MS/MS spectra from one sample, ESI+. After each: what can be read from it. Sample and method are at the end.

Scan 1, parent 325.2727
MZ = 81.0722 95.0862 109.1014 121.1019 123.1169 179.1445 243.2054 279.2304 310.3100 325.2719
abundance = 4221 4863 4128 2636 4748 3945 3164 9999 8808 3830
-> The ion is C20H37O3+. It comes off at 7.8 min.

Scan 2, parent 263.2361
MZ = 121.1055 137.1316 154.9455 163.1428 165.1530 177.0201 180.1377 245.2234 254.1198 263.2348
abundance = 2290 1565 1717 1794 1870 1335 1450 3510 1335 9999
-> Best ion formula, uncertain: C18H31O+. It comes off at 7.9 min.

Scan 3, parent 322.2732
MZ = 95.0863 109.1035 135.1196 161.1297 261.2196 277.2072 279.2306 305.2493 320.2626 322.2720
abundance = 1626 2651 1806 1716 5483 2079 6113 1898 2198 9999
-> The ion is C20H36NO2+. It comes off at 7.9 min.

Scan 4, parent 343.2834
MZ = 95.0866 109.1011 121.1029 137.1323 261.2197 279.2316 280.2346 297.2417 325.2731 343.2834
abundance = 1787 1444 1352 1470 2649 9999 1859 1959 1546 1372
assignment = - [C8H13+] - [C10H17+] [C18H29O+ (loss of C2H10O3)] [C18H31O2+ (loss of C2H8O2)] - [C18H33O3+ (loss of C2H6O)] [C20H37O3+ (loss of H2O)] [C20H39O4+ (precursor)]
-> C20H39O4+; most likely C20H38O4 as [M+H]+. No structure assigned. Class: Fatty Acyls. Confidence 0.83. It comes off at 7.9 min.

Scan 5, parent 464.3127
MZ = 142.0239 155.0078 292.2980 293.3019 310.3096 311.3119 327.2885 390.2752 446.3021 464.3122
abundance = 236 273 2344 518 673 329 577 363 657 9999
assignment = - - [C20H38N+] - [C20H40NO+] - [C20H39O3+] [C20H41NO4P+ (loss of C3H6O2)] [C23H45NO5P+ (loss of H2O)] [C23H47NO6P+ (precursor)]
-> A weak lead: LPE O-18:2, C23H46NO6P, [M+H]+. Confidence 0.54. It comes off at 7.9 min.

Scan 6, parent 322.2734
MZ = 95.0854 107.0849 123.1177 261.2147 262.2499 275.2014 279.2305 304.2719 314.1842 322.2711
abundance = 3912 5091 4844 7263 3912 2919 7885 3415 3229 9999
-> The ion is C20H36NO2+. It comes off at 7.9 min.

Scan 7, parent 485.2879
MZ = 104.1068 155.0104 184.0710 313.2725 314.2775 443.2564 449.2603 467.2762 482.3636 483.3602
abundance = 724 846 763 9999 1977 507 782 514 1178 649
assignment = - [C3H8O5P+] - [C19H37O3+] - - - [C22H44O8P+ (loss of H2O)] - -
-> A weak lead: LPG 16:0, C22H45O9P, [M+H]+. This scan alone may not settle the call. Confidence 0.69. It comes off at 7.9 min.

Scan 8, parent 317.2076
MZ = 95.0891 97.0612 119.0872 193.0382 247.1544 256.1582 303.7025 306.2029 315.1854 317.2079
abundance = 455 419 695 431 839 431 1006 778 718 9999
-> The ion is C18H30NaO3+. Another ion of the same compound would help confirm this. It comes off at 7.9 min.

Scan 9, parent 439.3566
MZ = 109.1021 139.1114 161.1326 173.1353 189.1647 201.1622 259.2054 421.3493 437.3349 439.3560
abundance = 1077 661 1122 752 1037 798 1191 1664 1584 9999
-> The ion is C30H47O2+. It comes off at 7.9 min.

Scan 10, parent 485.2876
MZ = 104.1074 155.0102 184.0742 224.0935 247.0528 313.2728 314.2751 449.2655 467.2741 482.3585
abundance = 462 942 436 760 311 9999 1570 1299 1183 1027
assignment = - [C3H8O5P+] - - - [C19H37O3+] - [C22H42O7P+ (loss of 2 H2O)] [C22H44O8P+ (loss of H2O)] -
-> Probably LPG 16:0, C22H45O9P, as [M+H]+. This scan alone may not settle the call. Confidence 0.70. It comes off at 7.9 min.

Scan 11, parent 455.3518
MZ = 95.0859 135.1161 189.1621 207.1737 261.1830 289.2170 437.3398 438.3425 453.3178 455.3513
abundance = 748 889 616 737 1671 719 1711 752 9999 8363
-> C30H47O3+; most likely C30H46O3 as [M+H]+. No structure assigned. It comes off at 7.9 min.

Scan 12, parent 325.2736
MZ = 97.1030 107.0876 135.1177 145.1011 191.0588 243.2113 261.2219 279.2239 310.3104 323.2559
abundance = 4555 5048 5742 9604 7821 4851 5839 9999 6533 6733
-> The ion is C20H37O3+. This scan alone may not settle the call. Some main peaks are unassigned, so the spectrum may be mixed. It comes off at 7.9 min.

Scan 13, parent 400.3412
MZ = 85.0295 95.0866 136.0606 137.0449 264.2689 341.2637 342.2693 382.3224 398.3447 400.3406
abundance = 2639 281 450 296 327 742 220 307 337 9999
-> The ion is C23H46NO4+. It comes off at 7.9 min.

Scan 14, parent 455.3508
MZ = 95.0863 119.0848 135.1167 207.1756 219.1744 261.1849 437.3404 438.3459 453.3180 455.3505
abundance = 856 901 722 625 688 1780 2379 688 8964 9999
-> C30H47O3+; most likely C30H46O3 as [M+H]+. No structure assigned. It comes off at 8.0 min.

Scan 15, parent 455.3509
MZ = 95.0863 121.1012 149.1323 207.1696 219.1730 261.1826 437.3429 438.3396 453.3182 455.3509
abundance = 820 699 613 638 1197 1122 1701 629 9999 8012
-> C30H47O3+; most likely C30H46O3 as [M+H]+. No structure assigned. It comes off at 8.0 min.

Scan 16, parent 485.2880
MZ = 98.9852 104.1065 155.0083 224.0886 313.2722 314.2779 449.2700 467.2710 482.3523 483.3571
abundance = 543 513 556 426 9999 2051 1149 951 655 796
assignment = - - - - [C19H37O3+] - - - - -
-> A weak lead: LPG 16:0, C22H45O9P, [M+H]+. This scan alone may not settle the call. Confidence 0.67. It comes off at 8.0 min.

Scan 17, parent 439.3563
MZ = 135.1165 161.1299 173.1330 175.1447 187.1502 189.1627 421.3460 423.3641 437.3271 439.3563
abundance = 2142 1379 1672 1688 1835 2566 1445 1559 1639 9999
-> The ion is C30H47O2+. It comes off at 8.0 min.

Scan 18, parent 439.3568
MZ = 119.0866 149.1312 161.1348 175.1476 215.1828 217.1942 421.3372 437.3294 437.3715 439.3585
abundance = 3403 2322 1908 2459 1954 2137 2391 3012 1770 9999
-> Best ion formula, uncertain: C30H47O2+. It comes off at 8.0 min.

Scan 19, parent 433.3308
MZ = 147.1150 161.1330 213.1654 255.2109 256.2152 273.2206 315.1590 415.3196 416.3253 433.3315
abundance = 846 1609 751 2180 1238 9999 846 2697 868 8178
assignment = - [C12H17+] - [C19H27+] - [C19H29O+] - [C27H43O3+ (loss of H2O)] - -
-> C27H45O4+; most likely C27H44O4 as [M+H]+. No structure assigned. Confidence 0.78. It comes off at 8.0 min.
Candidates for C27H44O4 [M+H]+, with the chance of each: CC1COC(C2(O)OC3CC4C5CCC6CC(O)CCC6(C)C5CCC4(C)C3C2C)C1, p=0.19; CC1COC2(OC3CC4C5CCC6CC(O)CCC6(C)C5CCC4(C)C3C2C)C1CO, p=0.11; Barbourgenin, CC1C2C(CC3C4CCC5CC(O)CCC5(C)C4CCC32C)OC12CCC(CO)CO2, p=0.06; CC1COC2(OC3CC4C5CCC6CC(O)CCC6(C)C5CCC4(C)C3C2C)C(O)C1, p=0.06; none of these, p=0.58

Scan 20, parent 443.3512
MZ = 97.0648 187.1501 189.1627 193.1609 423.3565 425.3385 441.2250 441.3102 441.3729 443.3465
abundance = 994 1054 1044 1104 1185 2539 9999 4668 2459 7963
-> Small ions: 97.0648 C6H9O+. It comes off at 8.0 min.

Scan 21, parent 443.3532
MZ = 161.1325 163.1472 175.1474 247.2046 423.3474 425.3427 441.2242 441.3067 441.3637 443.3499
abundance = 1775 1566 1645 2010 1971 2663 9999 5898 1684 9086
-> Best ion formula, uncertain: C29H47O3+. This scan alone may not settle the call. It comes off at 8.1 min.

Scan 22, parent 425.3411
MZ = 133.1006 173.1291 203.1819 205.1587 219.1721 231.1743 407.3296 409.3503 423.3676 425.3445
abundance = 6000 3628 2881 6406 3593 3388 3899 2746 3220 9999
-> Neutral losses: H2O to 407.3296. Small ions: 133.1006 C10H13+. It comes off at 8.1 min.

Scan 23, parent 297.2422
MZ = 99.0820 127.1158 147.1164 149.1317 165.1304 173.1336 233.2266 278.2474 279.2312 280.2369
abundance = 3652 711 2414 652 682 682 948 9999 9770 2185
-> C18H33O3+; most likely C18H32O3 as [M+H]+. No structure assigned. It comes off at 8.1 min.

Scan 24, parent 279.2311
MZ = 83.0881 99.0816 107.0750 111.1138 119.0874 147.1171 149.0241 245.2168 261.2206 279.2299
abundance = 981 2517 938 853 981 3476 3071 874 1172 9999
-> The ion is C18H31O2+. It comes off at 8.1 min.

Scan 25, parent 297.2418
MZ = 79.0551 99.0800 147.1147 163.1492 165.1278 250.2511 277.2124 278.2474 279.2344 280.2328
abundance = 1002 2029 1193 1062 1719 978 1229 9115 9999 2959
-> The ion is C18H33O3+. This scan alone may not settle the call. It comes off at 8.1 min.

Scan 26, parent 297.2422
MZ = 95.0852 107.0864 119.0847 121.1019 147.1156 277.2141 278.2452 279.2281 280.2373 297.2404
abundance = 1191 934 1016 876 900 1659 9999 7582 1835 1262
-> Best ion formula, uncertain: C18H33O3+. It comes off at 8.1 min.

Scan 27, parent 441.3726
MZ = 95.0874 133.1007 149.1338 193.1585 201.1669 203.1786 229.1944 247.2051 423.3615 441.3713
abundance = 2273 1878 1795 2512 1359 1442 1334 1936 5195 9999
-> Tentatively Soyaspongenol C, CC1(C)C=CC2(C)CCC3(C)C(=CCC4C5(C)CCC(O)C(C)(CO)C5CCC43C)C2C1 or a related isomer (C30H48O2, [M+H]+). It comes off at 8.1 min.

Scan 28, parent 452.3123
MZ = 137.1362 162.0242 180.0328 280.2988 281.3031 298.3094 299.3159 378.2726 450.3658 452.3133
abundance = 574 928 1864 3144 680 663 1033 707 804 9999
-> Best ion formula, uncertain: C22H47NO6P+. This scan alone may not settle the call. It comes off at 8.1 min.

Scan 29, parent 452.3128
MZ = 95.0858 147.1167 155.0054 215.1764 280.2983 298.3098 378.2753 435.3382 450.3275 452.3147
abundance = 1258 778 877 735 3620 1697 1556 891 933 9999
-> Best ion formula, uncertain: C22H47NO6P+. This scan alone may not settle the call. It comes off at 8.1 min.

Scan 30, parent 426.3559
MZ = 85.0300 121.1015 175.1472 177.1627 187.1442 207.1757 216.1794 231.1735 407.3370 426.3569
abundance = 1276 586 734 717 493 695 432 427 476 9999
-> Best ion formula, uncertain: C25H48NO4+. It comes off at 8.2 min.

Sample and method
Species: Mus musculus
Acquired on: maXis
Preparation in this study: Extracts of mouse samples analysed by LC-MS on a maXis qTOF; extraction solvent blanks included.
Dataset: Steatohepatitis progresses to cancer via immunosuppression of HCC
